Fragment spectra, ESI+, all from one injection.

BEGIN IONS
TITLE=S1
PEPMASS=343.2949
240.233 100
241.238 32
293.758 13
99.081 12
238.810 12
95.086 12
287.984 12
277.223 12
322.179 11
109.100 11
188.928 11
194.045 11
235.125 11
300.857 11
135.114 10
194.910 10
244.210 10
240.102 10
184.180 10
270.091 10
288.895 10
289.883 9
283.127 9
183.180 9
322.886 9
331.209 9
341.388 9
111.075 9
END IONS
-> Tentative composition C19H39N2O3+. Retention 5.2 min.

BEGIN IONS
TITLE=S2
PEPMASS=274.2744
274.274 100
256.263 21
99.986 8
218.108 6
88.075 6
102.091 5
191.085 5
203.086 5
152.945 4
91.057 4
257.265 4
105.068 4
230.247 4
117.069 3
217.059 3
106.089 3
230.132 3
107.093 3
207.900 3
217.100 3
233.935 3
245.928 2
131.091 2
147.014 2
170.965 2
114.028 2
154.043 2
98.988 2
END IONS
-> The ion is C16H36NO2+. Retention 5.2 min.

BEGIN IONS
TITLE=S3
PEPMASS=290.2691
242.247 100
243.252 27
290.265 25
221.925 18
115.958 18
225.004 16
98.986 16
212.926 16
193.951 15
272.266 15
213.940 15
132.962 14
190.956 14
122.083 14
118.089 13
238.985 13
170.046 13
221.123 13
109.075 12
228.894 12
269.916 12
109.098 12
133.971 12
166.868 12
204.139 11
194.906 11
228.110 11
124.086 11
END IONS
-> Tentative composition C16H36NO3+. This scan alone may not settle the call. Some main peaks are unassigned, so the spectrum may be mixed. Retention 5.4 min.

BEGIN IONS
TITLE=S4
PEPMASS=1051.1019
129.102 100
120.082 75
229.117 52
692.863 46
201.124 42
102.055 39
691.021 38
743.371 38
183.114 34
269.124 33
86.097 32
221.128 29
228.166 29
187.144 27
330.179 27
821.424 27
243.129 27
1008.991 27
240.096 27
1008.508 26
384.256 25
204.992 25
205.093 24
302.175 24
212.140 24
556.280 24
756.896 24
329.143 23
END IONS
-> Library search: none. No confident formula. Low-mass fragments fit 102.055 C4H8NO2+, 86.097 C5H12N+. Possible markers: 86.097 (leucine or isoleucine immonium). Retention 5.5 min.

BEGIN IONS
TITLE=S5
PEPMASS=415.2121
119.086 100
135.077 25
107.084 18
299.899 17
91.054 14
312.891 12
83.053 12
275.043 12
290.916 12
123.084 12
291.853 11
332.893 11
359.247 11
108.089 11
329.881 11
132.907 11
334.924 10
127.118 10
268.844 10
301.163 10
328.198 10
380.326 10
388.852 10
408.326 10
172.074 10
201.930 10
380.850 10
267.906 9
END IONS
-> Tentative composition C24H31O6+. Some main peaks are unassigned, so the spectrum may be mixed. Retention 5.9 min.

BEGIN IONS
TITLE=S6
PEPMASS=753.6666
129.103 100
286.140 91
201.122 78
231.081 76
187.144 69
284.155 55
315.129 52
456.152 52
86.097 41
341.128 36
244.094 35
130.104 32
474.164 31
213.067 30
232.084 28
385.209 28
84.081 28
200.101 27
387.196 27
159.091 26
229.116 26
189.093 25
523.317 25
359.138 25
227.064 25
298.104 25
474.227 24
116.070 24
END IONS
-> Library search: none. No confident formula. Low-mass fragments fit 129.103 C6H13N2O+, 116.070 C5H10NO2+, 86.097 C5H12N+, 84.081 C5H10N+. Possible markers: 86.097 (leucine or isoleucine immonium), 84.081 (lysine or pipecolate immonium). Retention 6.2 min.

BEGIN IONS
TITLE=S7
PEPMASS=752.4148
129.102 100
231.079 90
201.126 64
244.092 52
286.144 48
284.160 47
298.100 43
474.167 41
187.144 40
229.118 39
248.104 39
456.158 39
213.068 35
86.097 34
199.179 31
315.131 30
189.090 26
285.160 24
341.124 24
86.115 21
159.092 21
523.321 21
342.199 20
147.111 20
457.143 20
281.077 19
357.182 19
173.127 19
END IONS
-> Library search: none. No confident formula. Low-mass fragments fit 159.092 C10H11N2+, 86.097 C5H12N+. Possible markers: 159.092 (tryptophan immonium), 86.097 (leucine or isoleucine immonium). Retention 6.3 min.

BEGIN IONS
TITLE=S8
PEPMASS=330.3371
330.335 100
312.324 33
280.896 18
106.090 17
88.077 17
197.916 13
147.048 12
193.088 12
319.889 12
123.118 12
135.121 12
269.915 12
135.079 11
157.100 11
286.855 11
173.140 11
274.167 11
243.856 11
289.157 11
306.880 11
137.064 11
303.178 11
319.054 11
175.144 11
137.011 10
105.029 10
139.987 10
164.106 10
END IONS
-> Tentative composition C20H44NO2+. Some main peaks are unassigned, so the spectrum may be mixed. Retention 6.5 min.

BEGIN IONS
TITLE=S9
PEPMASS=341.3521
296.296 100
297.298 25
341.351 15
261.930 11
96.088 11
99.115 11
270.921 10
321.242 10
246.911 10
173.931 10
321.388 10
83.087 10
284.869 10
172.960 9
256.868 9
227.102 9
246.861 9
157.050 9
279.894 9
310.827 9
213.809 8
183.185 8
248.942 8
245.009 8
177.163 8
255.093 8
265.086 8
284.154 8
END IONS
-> Tentative composition C21H45N2O+. This scan alone may not settle the call. Confidence 0.82. Retention 6.6 min.
Fragment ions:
- 341.351 = precursor
- 296.296 = C19H38NO+ (C2H7N lost)
- 183.185 = C11H23N2+

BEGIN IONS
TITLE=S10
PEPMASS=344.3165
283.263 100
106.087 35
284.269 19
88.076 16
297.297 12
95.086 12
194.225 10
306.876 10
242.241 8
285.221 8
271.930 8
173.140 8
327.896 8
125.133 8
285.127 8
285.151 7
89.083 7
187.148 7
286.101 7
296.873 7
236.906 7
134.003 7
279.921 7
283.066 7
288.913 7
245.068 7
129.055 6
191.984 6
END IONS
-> Tentatively N,N-bis(2-hydroxyethyl)hexadecanamide, CCCCCCCCCCCCCCCC(=O)N(CCO)CCO or a related isomer (C20H41NO3, [M+H]+). Likely class: Fatty Acyls. Confidence 0.50. Retention 6.7 min.
Fragment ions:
- 283.263 = C18H35O2+ (C2H7NO lost)
- 187.148 = C14H19+
- 129.055 = C6H9O3+
- 125.133 = C9H17+
- 106.087 = C4H12NO2+
- 95.086 = C7H11+
- 88.076 = C4H10NO+
Chance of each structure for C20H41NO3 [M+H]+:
- N,N-bis(2-hydroxyethyl)hexadecanamide, CCCCCCCCCCCCCCCC(=O)N(CCO)CCO 50%
- other 50%

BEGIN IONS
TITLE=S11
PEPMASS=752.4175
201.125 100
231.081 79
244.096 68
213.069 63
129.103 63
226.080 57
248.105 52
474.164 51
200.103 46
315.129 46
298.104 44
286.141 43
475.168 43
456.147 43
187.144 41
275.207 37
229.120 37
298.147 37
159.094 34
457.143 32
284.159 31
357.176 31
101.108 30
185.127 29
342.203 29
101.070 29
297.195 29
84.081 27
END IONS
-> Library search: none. No confident formula. Low-mass fragments fit 129.103 C6H13N2O+, 101.108 C5H13N2+, 84.081 C5H10N+. Possible markers: 84.081 (lysine or pipecolate immonium). Retention 7.4 min.

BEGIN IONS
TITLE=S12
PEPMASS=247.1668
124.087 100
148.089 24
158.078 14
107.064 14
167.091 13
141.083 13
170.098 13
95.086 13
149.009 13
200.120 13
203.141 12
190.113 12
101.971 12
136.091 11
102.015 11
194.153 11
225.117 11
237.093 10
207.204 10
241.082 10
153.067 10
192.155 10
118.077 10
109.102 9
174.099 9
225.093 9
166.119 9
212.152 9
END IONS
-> Tentative composition C12H19N6+. This scan alone may not settle the call. Some main peaks are unassigned, so the spectrum may be mixed. Retention 8.2 min.

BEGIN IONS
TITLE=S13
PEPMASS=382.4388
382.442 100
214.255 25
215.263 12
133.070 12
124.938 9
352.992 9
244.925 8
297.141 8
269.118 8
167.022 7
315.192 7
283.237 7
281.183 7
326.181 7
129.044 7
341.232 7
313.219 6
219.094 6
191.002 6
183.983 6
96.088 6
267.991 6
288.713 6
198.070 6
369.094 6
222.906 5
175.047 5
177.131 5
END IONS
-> Tentative composition C26H56N+. This scan alone may not settle the call. Retention 8.2 min.

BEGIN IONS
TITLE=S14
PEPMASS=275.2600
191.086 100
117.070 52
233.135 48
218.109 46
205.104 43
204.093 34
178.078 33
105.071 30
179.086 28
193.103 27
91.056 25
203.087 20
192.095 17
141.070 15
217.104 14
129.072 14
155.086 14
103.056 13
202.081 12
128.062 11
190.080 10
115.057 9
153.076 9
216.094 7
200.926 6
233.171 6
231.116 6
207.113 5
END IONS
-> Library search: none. No confident formula. Retention 8.4 min.

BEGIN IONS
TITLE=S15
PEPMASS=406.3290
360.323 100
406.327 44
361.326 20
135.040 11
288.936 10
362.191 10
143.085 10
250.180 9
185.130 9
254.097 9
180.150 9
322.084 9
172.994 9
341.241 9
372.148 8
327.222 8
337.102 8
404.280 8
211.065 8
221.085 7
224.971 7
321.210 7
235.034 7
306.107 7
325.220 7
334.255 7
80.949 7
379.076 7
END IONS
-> Tentative composition C23H45NNaO3+. This ion alone may not settle the call. Confidence 0.70. Retention 8.5 min.
Fragment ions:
- 406.327 = precursor
- 360.323 = C22H43NNaO+ (CH2O2 lost)
- 143.085 = C11H11+

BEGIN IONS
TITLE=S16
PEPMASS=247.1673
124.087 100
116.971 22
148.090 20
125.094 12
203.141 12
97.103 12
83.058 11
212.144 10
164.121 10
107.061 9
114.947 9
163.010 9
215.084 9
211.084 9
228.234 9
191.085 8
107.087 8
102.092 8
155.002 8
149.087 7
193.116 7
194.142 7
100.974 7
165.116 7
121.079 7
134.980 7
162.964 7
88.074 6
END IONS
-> Tentative composition C12H19N6+. This scan alone may not settle the call. Confidence 0.83. Retention 8.5 min.
Fragment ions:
- 124.087 = C6H10N3+
- 107.087 = C8H11+
- 107.061 = C6H7N2+

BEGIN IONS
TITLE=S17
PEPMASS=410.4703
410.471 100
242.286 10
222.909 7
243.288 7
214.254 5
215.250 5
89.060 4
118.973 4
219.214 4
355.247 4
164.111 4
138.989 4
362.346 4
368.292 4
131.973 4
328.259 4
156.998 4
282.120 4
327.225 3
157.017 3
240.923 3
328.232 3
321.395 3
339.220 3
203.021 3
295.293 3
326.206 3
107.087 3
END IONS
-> Tentative composition C28H60N+. This scan alone may not settle the call. Retention 8.7 min.

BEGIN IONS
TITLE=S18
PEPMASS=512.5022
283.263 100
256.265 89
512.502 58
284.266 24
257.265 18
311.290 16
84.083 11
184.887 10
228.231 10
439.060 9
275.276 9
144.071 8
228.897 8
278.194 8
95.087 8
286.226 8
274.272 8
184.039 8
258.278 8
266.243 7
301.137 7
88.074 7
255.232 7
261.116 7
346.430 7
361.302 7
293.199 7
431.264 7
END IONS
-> The ion is C32H66NO3+. This scan alone may not settle the call. Confidence 0.91. Retention 9.1 min.
Fragment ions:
- 512.502 = precursor
- 283.263 = C18H35O2+
- 256.265 = C16H34NO+
- 255.232 = C16H31O2+

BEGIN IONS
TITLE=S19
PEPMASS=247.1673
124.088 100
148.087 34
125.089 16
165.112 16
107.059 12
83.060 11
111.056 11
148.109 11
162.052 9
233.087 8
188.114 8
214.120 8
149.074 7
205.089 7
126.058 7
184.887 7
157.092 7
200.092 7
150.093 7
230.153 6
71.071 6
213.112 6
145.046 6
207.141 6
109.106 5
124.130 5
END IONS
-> The ion is C12H19N6+. This scan alone may not settle the call. Confidence 0.90. Retention 9.1 min.
Fragment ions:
- 148.087 = C8H10N3+ (C4H9N3 lost)
- 124.088 = C6H10N3+
- 83.060 = C4H7N2+

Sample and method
Species named by the depositors: Rattus norvegicus
Acquired on: maXis
This injection: method: C18 reverse phase, positive ESI LC-MS/MS
Tags: Metabolomics
